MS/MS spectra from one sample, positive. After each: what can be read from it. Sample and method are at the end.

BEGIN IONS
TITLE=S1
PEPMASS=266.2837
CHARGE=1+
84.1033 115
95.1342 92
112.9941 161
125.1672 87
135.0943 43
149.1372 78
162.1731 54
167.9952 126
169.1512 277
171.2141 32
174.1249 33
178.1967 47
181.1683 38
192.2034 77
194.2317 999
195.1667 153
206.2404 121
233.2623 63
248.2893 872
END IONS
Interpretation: Ion formula probably C18H36N+. Much of the strong signal is not assigned to this ion. Observed at 22.8 min.

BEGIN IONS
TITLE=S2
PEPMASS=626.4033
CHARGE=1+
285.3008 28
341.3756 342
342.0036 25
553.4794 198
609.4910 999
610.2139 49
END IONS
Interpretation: The ion is C37H56NO7+. This scan alone may not settle the call. Much of the strong signal is not assigned to this ion. Observed at 22.8 min.

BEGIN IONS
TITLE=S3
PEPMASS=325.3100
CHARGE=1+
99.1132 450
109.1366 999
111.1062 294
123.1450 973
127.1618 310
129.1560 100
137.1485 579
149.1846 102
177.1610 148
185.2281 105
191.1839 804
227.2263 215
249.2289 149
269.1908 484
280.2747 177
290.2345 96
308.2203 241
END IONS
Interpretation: The ion is C21H41O2+. This scan alone may not settle the call. Much of the strong signal is not assigned to this ion. Observed at 22.8 min.

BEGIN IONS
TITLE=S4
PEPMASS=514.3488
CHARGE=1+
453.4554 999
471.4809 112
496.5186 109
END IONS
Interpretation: Ion formula probably C24H53NO8P+. This scan alone may not settle the call. Much of the strong signal is not assigned to this ion. Observed at 23.0 min.

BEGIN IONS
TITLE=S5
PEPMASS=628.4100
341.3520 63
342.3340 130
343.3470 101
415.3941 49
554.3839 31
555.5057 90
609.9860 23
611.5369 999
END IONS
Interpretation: Ion formula probably C37H56NO7+. What was isolated is the M+2 isotope of that ion. Observed at 23.0 min.

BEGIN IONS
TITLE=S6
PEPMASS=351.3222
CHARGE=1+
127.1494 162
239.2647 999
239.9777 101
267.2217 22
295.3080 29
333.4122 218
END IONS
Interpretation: Ion formula probably C19H39N6+. This scan alone may not settle the call. Much of the strong signal is not assigned to this ion. Observed at 23.1 min.

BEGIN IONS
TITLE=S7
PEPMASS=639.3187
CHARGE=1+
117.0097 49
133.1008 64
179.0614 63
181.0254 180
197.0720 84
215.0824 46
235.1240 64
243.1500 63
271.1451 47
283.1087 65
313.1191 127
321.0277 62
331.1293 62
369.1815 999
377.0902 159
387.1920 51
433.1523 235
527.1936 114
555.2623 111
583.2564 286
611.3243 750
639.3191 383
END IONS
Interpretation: Losses from the precursor: CO to 611.3243, C4H8 to 583.2564. Small ions: 133.1008 C10H13+. Tentative formulas, best first: C33H53O8P2+, score 0.42. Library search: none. Observed at 23.1 min.

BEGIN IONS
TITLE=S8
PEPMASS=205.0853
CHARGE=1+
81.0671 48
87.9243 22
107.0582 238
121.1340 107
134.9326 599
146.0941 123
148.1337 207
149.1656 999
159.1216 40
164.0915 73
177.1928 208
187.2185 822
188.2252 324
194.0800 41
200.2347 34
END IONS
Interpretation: Ion formula probably C12H13O3+. This scan alone may not settle the call. Much of the strong signal is not assigned to this ion. Observed at 23.2 min.

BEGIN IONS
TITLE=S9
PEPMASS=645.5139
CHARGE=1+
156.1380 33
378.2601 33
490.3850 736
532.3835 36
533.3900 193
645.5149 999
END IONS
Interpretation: Likely inorganic or metal-containing ion. This scan alone may not settle the call. Observed at 23.2 min.

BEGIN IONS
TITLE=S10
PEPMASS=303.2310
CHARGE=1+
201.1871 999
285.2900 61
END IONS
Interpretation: Ion formula probably C20H31O2+. Much of the strong signal is not assigned to this ion. Observed at 23.3 min.

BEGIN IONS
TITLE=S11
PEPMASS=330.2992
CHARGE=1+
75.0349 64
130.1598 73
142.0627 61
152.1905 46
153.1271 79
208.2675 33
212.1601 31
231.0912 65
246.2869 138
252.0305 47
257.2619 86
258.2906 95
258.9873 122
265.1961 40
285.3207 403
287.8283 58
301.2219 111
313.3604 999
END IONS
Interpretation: Ion formula probably C19H40NO3+. Much of the strong signal is not assigned to this ion. Observed at 23.3 min.

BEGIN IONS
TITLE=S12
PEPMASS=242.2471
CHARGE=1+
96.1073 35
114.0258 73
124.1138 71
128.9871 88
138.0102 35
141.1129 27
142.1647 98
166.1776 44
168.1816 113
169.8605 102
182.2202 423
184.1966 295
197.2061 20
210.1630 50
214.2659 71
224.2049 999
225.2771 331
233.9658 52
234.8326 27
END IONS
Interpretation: Ion formula probably C15H32NO+. This scan alone may not settle the call. Much of the strong signal is not assigned to this ion. Observed at 23.3 min.

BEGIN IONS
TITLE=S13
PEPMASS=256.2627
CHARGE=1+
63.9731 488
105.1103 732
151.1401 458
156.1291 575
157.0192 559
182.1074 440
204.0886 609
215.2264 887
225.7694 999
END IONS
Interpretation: Ion formula probably C16H34NO+. Much of the strong signal is not assigned to this ion. Observed at 23.4 min.

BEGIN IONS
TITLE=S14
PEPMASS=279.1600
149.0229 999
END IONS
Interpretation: [M+H]+ of C16H22O4; a weak lead is Dibutyl phthalate, CCCCOC(=O)c1ccccc1C(=O)OCCCC or something close to it. Class: Benzene and substituted derivatives. Observed at 23.4 min.
Structure candidates for C16H22O4 [M+H]+, most likely first: 0.52 Dibutyl phthalate, CCCCOC(=O)c1ccccc1C(=O)OCCCC | 0.07 Diisobutyl phthalate, CC(C)COC(=O)c1ccccc1C(=O)OCC(C)C | 0.05 MEHP, CCCCC(CC)COC(=O)c1ccccc1C(=O)O | 0.36 other

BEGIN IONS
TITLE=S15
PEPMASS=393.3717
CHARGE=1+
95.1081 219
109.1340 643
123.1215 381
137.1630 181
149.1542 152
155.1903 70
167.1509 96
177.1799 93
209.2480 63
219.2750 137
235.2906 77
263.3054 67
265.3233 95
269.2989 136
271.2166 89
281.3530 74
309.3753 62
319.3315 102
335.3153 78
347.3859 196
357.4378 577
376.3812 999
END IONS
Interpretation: Ion formula probably C26H49O2+. This scan alone may not settle the call. Much of the strong signal is not assigned to this ion. Observed at 23.5 min.

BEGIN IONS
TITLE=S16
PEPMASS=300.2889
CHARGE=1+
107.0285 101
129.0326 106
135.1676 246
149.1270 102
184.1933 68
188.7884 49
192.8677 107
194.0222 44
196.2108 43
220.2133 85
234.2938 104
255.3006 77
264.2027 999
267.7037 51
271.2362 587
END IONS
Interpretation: Ion formula probably C18H38NO2+. Much of the strong signal is not assigned to this ion. Observed at 23.5 min.

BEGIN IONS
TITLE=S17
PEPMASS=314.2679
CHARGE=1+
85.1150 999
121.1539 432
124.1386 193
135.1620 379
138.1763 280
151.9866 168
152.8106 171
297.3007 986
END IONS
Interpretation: Ion formula probably C18H36NO3+. Much of the strong signal is not assigned to this ion. Observed at 23.5 min.

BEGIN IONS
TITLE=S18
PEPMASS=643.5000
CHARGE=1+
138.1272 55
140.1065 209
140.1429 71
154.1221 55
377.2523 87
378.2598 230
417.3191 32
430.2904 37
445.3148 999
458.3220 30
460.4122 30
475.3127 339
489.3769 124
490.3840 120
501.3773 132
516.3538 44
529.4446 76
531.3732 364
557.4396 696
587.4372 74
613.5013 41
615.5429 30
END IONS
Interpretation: Likely inorganic or metal-containing ion. This scan alone may not settle the call. Observed at 23.6 min.

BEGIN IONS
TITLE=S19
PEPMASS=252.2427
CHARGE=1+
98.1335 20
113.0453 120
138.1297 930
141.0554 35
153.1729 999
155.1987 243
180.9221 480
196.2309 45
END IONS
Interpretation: Ion formula probably C15H30N3+. This scan alone may not settle the call. Much of the strong signal is not assigned to this ion. Observed at 23.7 min.

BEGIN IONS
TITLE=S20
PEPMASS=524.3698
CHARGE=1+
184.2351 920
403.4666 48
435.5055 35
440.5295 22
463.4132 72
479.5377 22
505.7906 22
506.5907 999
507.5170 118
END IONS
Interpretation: Ion formula probably C26H55NO7P+. Much of the strong signal is not assigned to this ion. Observed at 23.7 min.

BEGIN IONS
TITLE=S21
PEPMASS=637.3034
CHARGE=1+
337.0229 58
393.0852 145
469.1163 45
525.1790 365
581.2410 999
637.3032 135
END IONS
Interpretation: Losses from the precursor: C4H8 to 581.2410. Ion formula probably C33H51O8P2+. This ion alone may not settle the call. Observed at 23.8 min.

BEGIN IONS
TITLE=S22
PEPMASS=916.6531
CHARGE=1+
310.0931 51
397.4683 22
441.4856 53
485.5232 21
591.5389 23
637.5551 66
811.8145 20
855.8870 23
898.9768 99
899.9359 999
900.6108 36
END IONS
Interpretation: Ion formula probably C46H94NO16+. This scan alone may not settle the call. Much of the strong signal is not assigned to this ion. Observed at 23.8 min.

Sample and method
Sample origin: Homo sapiens
MS platform: LTQ Orbitrap Velos
Preparation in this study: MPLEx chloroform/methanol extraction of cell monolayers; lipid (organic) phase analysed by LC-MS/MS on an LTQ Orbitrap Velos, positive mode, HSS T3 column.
Treatment: icMERS-CoV infection
Material: primary human airway epithelial cells
Time: 36 h
Method: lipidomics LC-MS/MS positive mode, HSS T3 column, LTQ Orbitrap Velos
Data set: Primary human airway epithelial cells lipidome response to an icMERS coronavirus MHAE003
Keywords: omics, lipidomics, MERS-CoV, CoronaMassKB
